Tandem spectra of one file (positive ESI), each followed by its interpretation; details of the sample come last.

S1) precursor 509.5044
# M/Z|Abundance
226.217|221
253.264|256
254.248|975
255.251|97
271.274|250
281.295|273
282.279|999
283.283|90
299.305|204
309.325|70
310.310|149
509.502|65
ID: Likely N-[2-(tetradecanoylamino)ethyl]hexadecanamide, CCCCCCCCCCCCCCCC(=O)NCCNC(=O)CCCCCCCCCCCCC or a close isomer (C32H64N2O2, [M+H]+). Elutes at 10.3 min.
Fragment ions: 226.217 C14H28NO+; 253.264 C16H33N2+; 254.248 C16H32NO+; 271.274 C16H35N2O+; 281.295 C18H37N2+; 282.279 C18H36NO+; 299.305 C18H39N2O+; 309.325 C20H41N2+; 310.310 C20H40NO+; 509.502 C32H65N2O2+ precursor
Possible structures for C32H64N2O2 [M+H]+ (probability): N-[2-(tetradecanoylamino)ethyl]hexadecanamide, CCCCCCCCCCCCCCCC(=O)NCCNC(=O)CCCCCCCCCCCCC, p=78%; not listed, p=22%

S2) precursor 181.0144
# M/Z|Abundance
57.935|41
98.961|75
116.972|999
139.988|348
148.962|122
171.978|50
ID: Reads as inorganic or metal-containing ion. Elutes at 10.2 min.

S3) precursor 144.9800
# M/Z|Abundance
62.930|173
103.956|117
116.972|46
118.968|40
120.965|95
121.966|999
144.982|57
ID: Reads as inorganic or metal-containing ion. Elutes at 9.6 min.

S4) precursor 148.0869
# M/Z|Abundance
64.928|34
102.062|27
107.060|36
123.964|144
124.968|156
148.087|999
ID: Best ion formula, uncertain: C8H10N3+. A better scan would help confirm this. Elutes at 10.3 min.

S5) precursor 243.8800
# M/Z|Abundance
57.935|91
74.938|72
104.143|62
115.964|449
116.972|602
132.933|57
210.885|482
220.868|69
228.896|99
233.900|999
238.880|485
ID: Reads as inorganic or metal-containing ion. Elutes at 9.6 min.

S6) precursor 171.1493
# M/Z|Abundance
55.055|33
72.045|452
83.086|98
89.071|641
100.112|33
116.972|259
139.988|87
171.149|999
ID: Tentatively 3-Cyclohexyl-1,1-dimethylurea, CN(C)C(=O)NC1CCCCC1 (C9H18N2O, [M+H]+). Elutes at 9.6 min.
Fragment ions: 55.055 C4H7+; 72.045 C3H6NO+ (C6H13N lost); 83.086 C6H11+ (C3H8N2O lost); 89.071 C3H9N2O+ (C6H10 lost); 100.112 C6H14N+ (C3H5NO lost); 171.149 C9H19N2O+ precursor
Possible structures for C9H18N2O [M+H]+ (probability): 3-Cyclohexyl-1,1-dimethylurea, CN(C)C(=O)NC1CCCCC1, p=57%; not listed, p=43%

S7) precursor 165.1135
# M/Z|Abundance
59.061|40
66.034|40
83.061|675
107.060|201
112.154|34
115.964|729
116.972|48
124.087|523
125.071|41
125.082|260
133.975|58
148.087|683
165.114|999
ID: The ion is C8H13N4+. Elutes at 10.2 min.
Fragment ions: 59.061 C2H7N2+; 66.034 C4H4N+ (C4H9N3 lost); 83.061 C4H7N2+ (C4H6N2 lost); 107.060 C6H7N2+ (C2H6N2 lost); 124.087 C6H10N3+ (C2H3N lost); 125.082 C5H9N4+ (C3H4 lost); 148.087 C8H10N3+ (NH3 lost); 165.114 C8H13N4+ precursor

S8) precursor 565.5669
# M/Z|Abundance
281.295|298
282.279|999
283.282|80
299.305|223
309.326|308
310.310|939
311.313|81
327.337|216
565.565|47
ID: Likely N-[2-(hexadecanoylamino)ethyl]octadecanamide, CCCCCCCCCCCCCCCCCC(=O)NCCNC(=O)CCCCCCCCCCCCCCC or a close isomer (C36H72N2O2, [M+H]+). Elutes at 9.7 min.
Fragment ions: 281.295 C18H37N2+; 282.279 C18H36NO+; 299.305 C18H39N2O+; 309.326 C20H41N2+; 310.310 C20H40NO+; 327.337 C20H43N2O+; 565.565 C36H73N2O2+ precursor
Possible structures for C36H72N2O2 [M+H]+ (probability): N-[2-(hexadecanoylamino)ethyl]octadecanamide, CCCCCCCCCCCCCCCCCC(=O)NCCNC(=O)CCCCCCCCCCCCCCC, p=73%; not listed, p=27%

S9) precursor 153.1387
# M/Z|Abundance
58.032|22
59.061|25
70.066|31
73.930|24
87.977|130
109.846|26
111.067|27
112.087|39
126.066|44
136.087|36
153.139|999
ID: Best ion formula, uncertain: C9H17N2+. This ion alone may not settle the call. Elutes at 10.2 min.

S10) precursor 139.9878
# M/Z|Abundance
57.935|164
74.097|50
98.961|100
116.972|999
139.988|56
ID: Reads as inorganic or metal-containing ion. A better scan would help confirm this. Elutes at 10.1 min.

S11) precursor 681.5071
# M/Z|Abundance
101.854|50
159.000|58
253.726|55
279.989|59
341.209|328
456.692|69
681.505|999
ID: Best ion formula, uncertain: C41H70NaO6+. Elutes at 10.2 min.
Fragment ions: 341.209 C20H30NaO3+; 681.505 C41H70NaO6+ precursor

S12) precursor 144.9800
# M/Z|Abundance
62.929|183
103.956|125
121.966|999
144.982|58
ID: Reads as inorganic or metal-containing ion. A better scan would help confirm this. Elutes at 10.1 min.

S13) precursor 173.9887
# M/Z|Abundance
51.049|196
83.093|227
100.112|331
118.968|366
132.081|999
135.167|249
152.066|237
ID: Not annotated. Elutes at 10.3 min.

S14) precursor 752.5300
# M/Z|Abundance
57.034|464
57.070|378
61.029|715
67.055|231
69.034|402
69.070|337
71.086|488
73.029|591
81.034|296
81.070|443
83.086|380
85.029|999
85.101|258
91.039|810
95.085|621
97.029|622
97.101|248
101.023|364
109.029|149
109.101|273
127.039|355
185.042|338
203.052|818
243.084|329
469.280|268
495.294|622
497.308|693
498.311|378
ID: Low-mass fragments fit 127.039 C6H7O3+, 109.101 C8H13+, 109.029 C6H5O2+, 101.023 C4H5O3+, 97.101 C7H13+, 97.029 C5H5O2+, 95.085 C7H11+, 91.039 C3H7O3+, 85.101 C6H13+, 85.029 C4H5O2+, 83.086 C6H11+, 81.070 C6H9+, 81.034 C5H5O+, 73.029 C3H5O2+, 71.086 C5H11+, 69.070 C5H9+, 69.034 C4H5O+, 67.055 C5H7+, 61.029 C2H5O2+, 57.070 C4H9+, 57.034 C3H5O+. Tentative formulas, best first: C40H75NNaO10+, score 0.16. Elutes at 10.0 min.

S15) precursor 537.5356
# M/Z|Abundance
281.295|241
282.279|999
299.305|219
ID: Likely N-[2-(hexadecanoylamino)ethyl]hexadecanamide, CCCCCCCCCCCCCCCC(=O)NCCNC(=O)CCCCCCCCCCCCCCC or a close isomer (C34H68N2O2, [M+H]+). Class: Fatty Acyls. Elutes at 10.2 min.
Fragment ions: 281.295 C18H37N2+; 282.279 C18H36NO+; 299.305 C18H39N2O+
Possible structures for C34H68N2O2 [M+H]+ (probability): N-[2-(hexadecanoylamino)ethyl]hexadecanamide, CCCCCCCCCCCCCCCC(=O)NCCNC(=O)CCCCCCCCCCCCCCC, p=73%; 2-hexyl-N-[2-(2-hexyldecanoylamino)ethyl]decanamide, CCCCCCCCC(CCCCCC)C(=O)NCCNC(=O)C(CCCCCC)CCCCCCCC, p=4%; not listed, p=23%

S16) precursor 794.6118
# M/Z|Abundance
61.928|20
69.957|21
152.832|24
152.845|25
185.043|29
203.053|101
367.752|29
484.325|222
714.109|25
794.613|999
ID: Probably HexCer 38:1;O3, C44H85NO9, as [M+Na]+. Elutes at 10.3 min.
Fragment ions: 185.043 C6H10NaO5+; 203.053 C6H12NaO6+; 794.613 C44H85NNaO9+ precursor

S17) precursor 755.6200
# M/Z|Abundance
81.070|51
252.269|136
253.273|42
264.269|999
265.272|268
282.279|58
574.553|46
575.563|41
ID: Tentatively the lipid HexCer 38:2;O2 (C44H83NO8, [M+H]+). The selected precursor is its M+1 isotope peak. Elutes at 10.4 min.

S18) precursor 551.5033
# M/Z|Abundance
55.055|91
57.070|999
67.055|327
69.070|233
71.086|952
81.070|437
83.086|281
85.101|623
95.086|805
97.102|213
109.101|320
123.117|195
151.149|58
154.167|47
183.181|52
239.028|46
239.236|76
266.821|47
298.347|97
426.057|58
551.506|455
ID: Best ion formula, uncertain: C35H67O4+. Elutes at 10.4 min.
Fragment ions: 55.055 C4H7+; 57.070 C4H9+; 67.055 C5H7+; 69.070 C5H9+; 71.086 C5H11+; 81.070 C6H9+; 83.086 C6H11+; 85.101 C6H13+; 95.086 C7H11+; 97.102 C7H13+; 109.101 C8H13+; 123.117 C9H15+; 151.149 C11H19+; 239.236 C16H31O+; 551.506 C35H67O4+ precursor

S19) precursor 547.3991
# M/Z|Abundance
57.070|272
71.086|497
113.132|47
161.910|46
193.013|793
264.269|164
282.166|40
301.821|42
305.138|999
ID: Likely formula C33H54O6 ([M+H]+, ion C33H55O6+). Class: Benzene and substituted derivatives. Elutes at 10.1 min.
Fragment ions: 57.070 C4H9+; 71.086 C5H11+; 113.132 C8H17+; 193.013 C9H5O5+; 305.138 C17H21O5+
Possible structures for C33H54O6 [M+H]+ (probability): Tris(2-ethylhexyl)trimellitate, CCCCC(CC)COC(=O)c1ccc(C(=O)OCC(CC)CCCC)c(C(=O)OCC(CC)CCCC)c1, p=30%; tris(6-methylheptyl) benzene-1,2,4-tricarboxylate, CC(C)CCCCCOC(=O)c1ccc(C(=O)OCCCCCC(C)C)c(C(=O)OCCCCCC(C)C)c1, p=12%; trioctyl benzene-1,2,4-tricarboxylate, CCCCCCCCOC(=O)c1ccc(C(=O)OCCCCCCCC)c(C(=O)OCCCCCCCC)c1, p=11%; tris(2-ethylhexyl) benzene-1,2,3-tricarboxylate, CCCCC(CC)COC(=O)c1cccc(C(=O)OCC(CC)CCCC)c1C(=O)OCC(CC)CCCC, p=4%; tris(6-methylheptyl) benzene-1,2,3-tricarboxylate, CC(C)CCCCCOC(=O)c1cccc(C(=O)OCCCCCC(C)C)c1C(=O)OCCCCCC(C)C, p=4%; not listed, p=39%

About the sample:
Source: Mus musculus
Acquired on: Q Exactive
Preparation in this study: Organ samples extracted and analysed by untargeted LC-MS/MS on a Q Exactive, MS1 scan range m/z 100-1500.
Material: brain
Sex: female
Title: ABX 3D Mouse Plates 22-28
Repository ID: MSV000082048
